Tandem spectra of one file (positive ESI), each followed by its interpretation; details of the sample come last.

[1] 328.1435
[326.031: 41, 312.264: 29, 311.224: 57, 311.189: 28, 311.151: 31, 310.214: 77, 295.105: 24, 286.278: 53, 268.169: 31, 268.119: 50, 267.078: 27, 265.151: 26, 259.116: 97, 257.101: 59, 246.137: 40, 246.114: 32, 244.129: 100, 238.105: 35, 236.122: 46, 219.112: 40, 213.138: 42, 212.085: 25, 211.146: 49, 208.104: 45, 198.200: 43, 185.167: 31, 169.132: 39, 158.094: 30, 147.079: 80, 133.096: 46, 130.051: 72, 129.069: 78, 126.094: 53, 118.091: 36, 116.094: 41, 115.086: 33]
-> Low-mass fragments fit 133.096 C5H13N2O2+, 115.086 C5H11N2O+. Observed at 4.6 min.

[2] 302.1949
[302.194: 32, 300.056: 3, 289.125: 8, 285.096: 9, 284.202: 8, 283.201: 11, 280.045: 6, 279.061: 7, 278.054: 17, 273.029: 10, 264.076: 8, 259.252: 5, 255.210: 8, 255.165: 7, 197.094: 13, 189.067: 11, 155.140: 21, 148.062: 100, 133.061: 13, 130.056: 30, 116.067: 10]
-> Tentative composition C15H28NO5+. A better scan would help confirm this. Observed at 4.6 min.

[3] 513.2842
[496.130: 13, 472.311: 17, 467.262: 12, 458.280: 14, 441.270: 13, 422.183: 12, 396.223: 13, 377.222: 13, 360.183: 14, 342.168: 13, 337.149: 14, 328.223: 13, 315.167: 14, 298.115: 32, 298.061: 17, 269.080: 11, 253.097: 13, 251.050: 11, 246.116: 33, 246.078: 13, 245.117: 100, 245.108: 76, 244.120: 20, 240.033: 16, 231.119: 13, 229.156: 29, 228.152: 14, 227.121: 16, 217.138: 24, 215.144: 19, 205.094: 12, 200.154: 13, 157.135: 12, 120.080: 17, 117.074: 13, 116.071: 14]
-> Low-mass fragments fit 157.135 C8H17N2O+, 116.071 C5H10NO2+. Observed at 4.5 min.

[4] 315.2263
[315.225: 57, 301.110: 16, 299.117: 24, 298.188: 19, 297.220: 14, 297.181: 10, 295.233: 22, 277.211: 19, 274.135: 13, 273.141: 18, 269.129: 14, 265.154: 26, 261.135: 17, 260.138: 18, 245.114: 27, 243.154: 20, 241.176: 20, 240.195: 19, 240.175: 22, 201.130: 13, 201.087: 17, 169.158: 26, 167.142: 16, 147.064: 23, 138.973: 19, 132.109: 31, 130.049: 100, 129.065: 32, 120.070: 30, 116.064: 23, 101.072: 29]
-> Tentative composition C16H31N2O4+. A better scan would help confirm this. Observed at 4.6 min.

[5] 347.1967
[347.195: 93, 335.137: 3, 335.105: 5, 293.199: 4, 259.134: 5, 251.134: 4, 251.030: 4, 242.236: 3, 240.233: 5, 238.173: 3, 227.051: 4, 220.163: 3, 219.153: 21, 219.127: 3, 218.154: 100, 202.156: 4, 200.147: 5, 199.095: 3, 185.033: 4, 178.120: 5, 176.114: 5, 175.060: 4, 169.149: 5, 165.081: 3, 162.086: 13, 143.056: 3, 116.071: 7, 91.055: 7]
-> Losses from the precursor: C5H7NO3 to 218.154. Low-mass fragments fit 116.071 C5H10NO2+. Observed at 4.6 min.

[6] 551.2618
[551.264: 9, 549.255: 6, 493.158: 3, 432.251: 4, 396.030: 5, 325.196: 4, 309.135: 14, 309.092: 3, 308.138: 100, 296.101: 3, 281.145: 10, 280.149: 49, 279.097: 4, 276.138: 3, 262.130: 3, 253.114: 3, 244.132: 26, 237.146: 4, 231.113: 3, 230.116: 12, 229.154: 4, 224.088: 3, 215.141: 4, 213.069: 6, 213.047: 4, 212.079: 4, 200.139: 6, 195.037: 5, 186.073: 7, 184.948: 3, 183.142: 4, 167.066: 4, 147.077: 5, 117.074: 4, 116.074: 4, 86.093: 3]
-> C28H35N6O6+; most likely C28H34N6O6 as [M+H]+. No structure assigned. Likely class: Carboxylic acids and derivatives. A better scan would help confirm this. Confidence 0.88. Observed at 4.5 min.
Fragment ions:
551.264: C28H35N6O6+ (precursor)
281.145: C9H21N4O6+
280.149: C10H22N3O6+
213.069: C17H9+
200.139: C9H18N3O2+
186.073: C3H12N3O6+
147.077: C5H11N2O3+

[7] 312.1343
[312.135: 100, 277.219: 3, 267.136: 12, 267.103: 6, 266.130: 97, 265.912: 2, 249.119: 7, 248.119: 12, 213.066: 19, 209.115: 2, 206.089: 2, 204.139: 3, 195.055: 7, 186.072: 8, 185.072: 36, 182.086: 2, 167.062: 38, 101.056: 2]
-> Tentatively CC(C)C(NC(=O)c1cc2c(cn1)[nH]c1ccccc12)C(=O)O (C17H17N3O3, [M+H]+). Confidence 0.55. Observed at 4.9 min.
Fragment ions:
312.135: C17H18N3O3+ (precursor)
266.130: C16H16N3O+ (CH2O2 lost)
248.119: C16H14N3+ (CH2O2 + H2O lost)
213.066: C12H9N2O2+ (C5H9NO lost)
195.055: C12H7N2O+
185.072: C11H9N2O+
167.062: C11H7N2+
Structure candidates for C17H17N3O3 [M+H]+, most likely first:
CC(C)C(NC(=O)c1cc2c(cn1)[nH]c1ccccc12)C(=O)O (0.55)
CC(C)C(NC(=O)c1nccc2c1[nH]c1ccccc12)C(=O)O (in silico) (0.05)
other (0.40)

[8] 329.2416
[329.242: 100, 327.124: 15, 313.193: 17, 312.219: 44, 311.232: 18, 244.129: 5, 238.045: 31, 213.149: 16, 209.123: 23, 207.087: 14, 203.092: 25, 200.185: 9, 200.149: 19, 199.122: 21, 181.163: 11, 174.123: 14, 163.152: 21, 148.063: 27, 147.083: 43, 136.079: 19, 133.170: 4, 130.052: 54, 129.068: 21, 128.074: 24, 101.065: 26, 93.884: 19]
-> Tentative composition C17H33N2O4+. A better scan would help confirm this. Observed at 4.9 min.

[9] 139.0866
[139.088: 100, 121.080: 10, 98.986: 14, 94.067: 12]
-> Composition C7H11N2O+; not identified further. A better scan would help confirm this. Observed at 4.8 min.

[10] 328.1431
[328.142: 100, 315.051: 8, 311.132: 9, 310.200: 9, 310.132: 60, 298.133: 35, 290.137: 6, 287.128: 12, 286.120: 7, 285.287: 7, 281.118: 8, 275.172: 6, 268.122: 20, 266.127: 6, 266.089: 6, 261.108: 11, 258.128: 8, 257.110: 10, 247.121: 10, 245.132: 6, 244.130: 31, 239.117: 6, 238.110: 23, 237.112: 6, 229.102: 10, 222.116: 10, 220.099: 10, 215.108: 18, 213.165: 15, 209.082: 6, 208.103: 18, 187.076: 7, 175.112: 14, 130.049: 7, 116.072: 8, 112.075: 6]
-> Losses from the precursor: H2O to 310.132, CH2O to 298.133, C2H4O2 to 268.122. Low-mass fragments fit 116.072 C5H10NO2+. Observed at 4.6 min.

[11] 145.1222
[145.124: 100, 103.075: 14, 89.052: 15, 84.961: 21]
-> C8H17O2+; most likely C8H16O2 as [M+H]+. No structure assigned. Observed at 4.6 min.

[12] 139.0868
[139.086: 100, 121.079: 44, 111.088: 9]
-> Composition C7H11N2O+; not identified further. A better scan would help confirm this. Observed at 4.8 min.

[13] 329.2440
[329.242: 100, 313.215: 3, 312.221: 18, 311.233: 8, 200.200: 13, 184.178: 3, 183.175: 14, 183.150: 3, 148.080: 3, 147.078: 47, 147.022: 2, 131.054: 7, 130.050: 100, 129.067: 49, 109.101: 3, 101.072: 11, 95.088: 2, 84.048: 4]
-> Likely 5-amino-2-(dodecanoylamino)-5-oxopentanoic acid, CCCCCCCCCCCC(=O)NC(CCC(N)=O)C(=O)O or a close isomer (C17H32N2O4, [M+H]+). Likely class: Carboxylic acids and derivatives. Confidence 0.88. Observed at 5.0 min.
Fragment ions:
329.242: C17H33N2O4+ (precursor)
311.233: C17H31N2O3+ (H2O lost)
200.200: C12H26NO+
183.175: C12H23O+
147.078: C5H11N2O3+
130.050: C5H8NO3+
129.067: C5H9N2O2+
101.072: C4H9N2O+
Structure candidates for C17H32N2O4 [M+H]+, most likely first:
5-amino-2-(dodecanoylamino)-5-oxopentanoic acid, CCCCCCCCCCCC(=O)NC(CCC(N)=O)C(=O)O (0.88)
other (0.12)

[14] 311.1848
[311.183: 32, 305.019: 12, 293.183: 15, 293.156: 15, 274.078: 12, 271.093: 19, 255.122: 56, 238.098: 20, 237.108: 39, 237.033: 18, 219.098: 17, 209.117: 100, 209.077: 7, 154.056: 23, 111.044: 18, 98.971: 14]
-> Tentative composition C17H27O5+. A better scan would help confirm this. Observed at 4.9 min.

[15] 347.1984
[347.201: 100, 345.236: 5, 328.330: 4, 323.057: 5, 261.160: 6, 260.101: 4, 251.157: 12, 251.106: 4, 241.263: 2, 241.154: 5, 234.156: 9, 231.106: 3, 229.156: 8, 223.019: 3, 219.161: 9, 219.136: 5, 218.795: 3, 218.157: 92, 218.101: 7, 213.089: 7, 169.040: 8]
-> Formula candidates: C16H31N2O4S+ (score 0.16, explains 76%). Losses from the precursor: C5H7NO3 to 218.157. Observed at 4.7 min.

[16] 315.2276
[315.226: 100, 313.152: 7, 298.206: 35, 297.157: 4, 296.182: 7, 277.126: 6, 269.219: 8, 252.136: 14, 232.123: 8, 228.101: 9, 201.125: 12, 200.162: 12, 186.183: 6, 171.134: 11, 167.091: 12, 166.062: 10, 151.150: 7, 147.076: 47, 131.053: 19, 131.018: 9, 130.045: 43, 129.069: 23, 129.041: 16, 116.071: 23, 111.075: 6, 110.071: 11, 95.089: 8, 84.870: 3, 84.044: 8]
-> C16H31N2O4+; most likely C16H30N2O4 as [M+H]+. No structure assigned. Observed at 4.6 min.

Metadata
Species: Staphylococcus epidermidis
Acquired on: maXis
Study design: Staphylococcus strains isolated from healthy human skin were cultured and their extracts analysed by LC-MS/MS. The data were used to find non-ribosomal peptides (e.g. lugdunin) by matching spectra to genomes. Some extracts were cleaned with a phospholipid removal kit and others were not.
Setting: healthy human skin isolate
Extract: methanol
Medium: Tryptic Soy Broth
Material: bacterial culture supernatant extract
Study: Staphylococcus healthy skin isolates
